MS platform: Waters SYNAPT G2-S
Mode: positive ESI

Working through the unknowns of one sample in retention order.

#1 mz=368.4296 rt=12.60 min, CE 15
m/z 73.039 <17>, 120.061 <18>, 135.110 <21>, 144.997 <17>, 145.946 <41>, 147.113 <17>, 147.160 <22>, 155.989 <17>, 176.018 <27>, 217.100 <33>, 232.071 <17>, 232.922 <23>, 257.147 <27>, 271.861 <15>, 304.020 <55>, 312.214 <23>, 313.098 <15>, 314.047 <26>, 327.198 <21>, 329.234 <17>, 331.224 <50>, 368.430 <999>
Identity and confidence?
Formula: undetermined. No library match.

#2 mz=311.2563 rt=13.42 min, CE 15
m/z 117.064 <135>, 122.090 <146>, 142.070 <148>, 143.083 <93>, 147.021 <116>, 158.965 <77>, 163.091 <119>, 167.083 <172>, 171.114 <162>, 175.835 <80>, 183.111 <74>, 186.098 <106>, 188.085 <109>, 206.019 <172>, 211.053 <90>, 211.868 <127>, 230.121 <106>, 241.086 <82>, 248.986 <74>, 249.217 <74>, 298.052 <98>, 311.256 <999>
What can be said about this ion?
Tentative formulas, best first: C19H35O3+ 0.10. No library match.

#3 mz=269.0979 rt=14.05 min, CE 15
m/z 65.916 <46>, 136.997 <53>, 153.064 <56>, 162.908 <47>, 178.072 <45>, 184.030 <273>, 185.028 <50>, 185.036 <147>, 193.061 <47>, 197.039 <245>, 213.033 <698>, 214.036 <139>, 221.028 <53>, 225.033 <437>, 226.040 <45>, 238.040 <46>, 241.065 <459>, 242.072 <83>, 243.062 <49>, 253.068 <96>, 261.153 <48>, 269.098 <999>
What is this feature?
Tentative composition C17H17OS+. A better scan would help confirm this.
